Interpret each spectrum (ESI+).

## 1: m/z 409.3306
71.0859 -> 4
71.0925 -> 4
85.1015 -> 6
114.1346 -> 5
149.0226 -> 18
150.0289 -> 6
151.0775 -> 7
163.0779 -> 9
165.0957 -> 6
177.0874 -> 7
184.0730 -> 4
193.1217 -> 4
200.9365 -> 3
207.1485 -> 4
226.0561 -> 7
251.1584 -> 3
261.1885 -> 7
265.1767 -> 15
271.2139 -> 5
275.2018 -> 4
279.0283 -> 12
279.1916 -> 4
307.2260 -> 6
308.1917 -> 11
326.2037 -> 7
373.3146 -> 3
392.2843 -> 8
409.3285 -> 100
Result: Best ion formula, uncertain: C25H45O4+. A better scan would help confirm this. Retention 123 s.

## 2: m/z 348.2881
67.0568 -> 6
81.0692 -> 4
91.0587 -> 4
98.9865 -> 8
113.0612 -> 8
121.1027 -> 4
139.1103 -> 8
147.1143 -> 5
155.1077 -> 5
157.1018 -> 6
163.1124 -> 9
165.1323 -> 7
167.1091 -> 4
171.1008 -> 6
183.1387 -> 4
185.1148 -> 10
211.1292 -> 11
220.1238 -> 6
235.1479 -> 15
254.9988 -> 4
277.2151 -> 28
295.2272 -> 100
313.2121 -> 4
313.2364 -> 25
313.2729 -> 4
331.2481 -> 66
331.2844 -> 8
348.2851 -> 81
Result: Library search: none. Formula: undetermined. By mass alone: 163.1124 C11H15O+, 155.1077 C9H15O2+. Retention 122 s.

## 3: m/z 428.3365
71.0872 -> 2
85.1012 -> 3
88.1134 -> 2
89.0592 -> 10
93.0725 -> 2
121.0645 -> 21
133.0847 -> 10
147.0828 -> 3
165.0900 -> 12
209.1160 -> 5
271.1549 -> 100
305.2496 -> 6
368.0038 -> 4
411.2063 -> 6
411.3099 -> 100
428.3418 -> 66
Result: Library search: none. Candidate ion formulas, none certain: C24H46NO5+ (61% of fragment height). The first would be C24H42O5 as [M+NH4]+. Under C24H46NO5+: fragments: 411.3099 C24H43O5+, 271.1549 C14H23O5+, 209.1160 C12H17O3+, 165.0900 C10H13O2+, 121.0645 C8H9O+. Precursor loses NH3 to 411.3099. Retention 112 s.

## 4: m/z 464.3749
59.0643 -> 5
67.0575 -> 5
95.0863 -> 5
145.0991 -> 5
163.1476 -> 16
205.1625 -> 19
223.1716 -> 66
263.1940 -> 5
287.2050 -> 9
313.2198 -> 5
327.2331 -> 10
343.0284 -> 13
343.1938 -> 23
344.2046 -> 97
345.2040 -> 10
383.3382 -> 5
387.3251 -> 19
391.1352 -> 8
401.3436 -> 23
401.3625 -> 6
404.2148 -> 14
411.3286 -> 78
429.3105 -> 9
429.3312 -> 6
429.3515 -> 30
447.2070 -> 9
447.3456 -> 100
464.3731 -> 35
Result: Best ion formula, uncertain: C28H50NO4+. A better scan would help confirm this. Retention 107 s.

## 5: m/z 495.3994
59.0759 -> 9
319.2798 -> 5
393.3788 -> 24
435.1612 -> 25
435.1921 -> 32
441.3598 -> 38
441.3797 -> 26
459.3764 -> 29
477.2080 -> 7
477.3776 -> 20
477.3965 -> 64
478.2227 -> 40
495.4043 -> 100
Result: Best ion formula, uncertain: C30H55O5+. A better scan would help confirm this. Retention 109 s.

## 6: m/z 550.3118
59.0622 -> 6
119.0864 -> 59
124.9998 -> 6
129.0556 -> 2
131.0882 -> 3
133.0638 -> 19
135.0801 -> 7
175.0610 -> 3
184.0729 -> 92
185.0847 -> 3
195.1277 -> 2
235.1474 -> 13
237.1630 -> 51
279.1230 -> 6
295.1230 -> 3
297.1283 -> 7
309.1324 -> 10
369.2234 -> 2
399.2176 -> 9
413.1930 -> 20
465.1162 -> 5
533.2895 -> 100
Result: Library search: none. Candidate ion formulas, none certain: C26H49NO9P+ (92% of fragment height). Precursor loses NH3 to 533.2895. By mass alone: 119.0864 C9H11+. Retention 109 s.

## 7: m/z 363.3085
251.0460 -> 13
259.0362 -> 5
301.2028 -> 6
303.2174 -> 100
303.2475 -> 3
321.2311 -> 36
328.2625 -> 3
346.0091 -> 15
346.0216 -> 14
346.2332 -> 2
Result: Best ion formula, uncertain: C20H43O5+. Another ion of the same compound would help confirm this. Some main peaks are unassigned, so the spectrum may be mixed. Retention 112 s.

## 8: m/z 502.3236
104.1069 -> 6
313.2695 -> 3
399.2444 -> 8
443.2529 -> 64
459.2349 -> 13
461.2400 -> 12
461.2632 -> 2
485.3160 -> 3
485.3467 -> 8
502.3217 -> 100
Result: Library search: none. Formula: undetermined. Precursor loses C3H9N to 443.2529. By mass alone: 104.1069 C5H14NO+. Retention 115 s.

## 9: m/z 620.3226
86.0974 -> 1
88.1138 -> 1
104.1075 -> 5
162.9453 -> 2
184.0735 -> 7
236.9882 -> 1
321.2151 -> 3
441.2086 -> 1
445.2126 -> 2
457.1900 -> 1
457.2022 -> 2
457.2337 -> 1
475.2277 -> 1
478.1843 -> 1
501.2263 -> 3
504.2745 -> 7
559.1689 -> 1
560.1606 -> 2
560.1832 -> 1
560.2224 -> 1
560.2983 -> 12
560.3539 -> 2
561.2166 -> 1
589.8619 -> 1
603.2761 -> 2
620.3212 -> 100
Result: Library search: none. Formula: undetermined. By mass alone: 104.1075 C5H14NO+, 86.0974 C5H12N+. Retention 111 s.

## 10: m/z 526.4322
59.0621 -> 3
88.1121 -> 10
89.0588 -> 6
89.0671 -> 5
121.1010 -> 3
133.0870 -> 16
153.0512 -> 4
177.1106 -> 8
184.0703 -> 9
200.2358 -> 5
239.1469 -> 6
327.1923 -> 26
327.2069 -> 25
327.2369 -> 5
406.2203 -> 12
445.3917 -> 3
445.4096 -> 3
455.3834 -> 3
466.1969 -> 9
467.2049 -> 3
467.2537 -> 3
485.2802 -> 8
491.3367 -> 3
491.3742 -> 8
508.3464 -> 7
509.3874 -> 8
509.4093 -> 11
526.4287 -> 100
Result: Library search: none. Formula: undetermined. Precursor loses NH3 to 509.4093. By mass alone: 121.1010 C9H13+, 89.0588 C4H9O2+, 88.1121 C5H14N+. Retention 113 s.

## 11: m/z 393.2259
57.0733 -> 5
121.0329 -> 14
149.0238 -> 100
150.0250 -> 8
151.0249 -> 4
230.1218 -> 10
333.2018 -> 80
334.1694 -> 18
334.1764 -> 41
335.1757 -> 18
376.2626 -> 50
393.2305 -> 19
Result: Ion C22H33O6+, likely [M+H]+ of C22H32O6; structure open. Retention 115 s.

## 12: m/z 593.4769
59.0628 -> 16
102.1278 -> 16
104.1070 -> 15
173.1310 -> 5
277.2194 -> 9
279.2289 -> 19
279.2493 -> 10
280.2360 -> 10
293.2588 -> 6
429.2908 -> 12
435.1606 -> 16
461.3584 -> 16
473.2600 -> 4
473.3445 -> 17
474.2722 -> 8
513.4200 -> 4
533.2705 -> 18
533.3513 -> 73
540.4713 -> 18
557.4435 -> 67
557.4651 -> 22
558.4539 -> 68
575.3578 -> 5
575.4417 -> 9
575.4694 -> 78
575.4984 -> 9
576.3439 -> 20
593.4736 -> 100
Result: Best ion formula, uncertain: C36H65O6+. Retention 116 s.

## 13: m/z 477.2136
82.9911 -> 3
83.0514 -> 2
117.0110 -> 9
147.0203 -> 7 <C5H8O3P+>
159.0240 -> 3
165.0302 -> 16 <C5H10O4P+>
183.0421 -> 35
215.0848 -> 3
229.0019 -> 69 <C5H11O6P2+>
379.1032 -> 16
417.1560 -> 7
435.1676 -> 100 <C19H33O7P2+ (loss of C3H6)>
477.2148 -> 54 <C22H39O7P2+ (precursor)>
Result: Best ion formula, uncertain: C22H39O7P2+. Confidence 0.74. Retention 107 s.

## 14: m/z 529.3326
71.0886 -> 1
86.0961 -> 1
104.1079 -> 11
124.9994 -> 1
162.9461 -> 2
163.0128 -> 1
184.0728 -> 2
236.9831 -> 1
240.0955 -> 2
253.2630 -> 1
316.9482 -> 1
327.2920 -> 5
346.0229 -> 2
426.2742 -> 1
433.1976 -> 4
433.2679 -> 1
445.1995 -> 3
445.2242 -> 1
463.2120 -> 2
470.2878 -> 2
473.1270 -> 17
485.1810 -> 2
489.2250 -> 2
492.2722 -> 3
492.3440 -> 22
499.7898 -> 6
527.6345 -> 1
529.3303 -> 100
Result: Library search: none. Formula: undetermined. By mass alone: 104.1079 C5H14NO+, 86.0961 C5H12N+. Retention 120 s.

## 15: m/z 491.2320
117.0111 -> 5
147.0210 -> 3
159.0223 -> 3
165.0312 -> 9 <C5H10O4P+>
183.0411 -> 19
210.9915 -> 2
215.0779 -> 2
229.0007 -> 43
379.1077 -> 16 <C15H25O7P2+>
417.1548 -> 6
435.1697 -> 100 <C19H33O7P2+ (loss of C4H8)>
491.2265 -> 29
Result: Best ion formula, uncertain: C23H41O7P2+. Confidence 0.59. Retention 108 s.

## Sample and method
Species: Homo sapiens
Clinical group: metabolic syndrome
Material: plasma
Time: visit 4
Study: Metabolomics Workbench ST000663 - GNPS - Metabolic Syndrome Plasma Lipidomics
Repository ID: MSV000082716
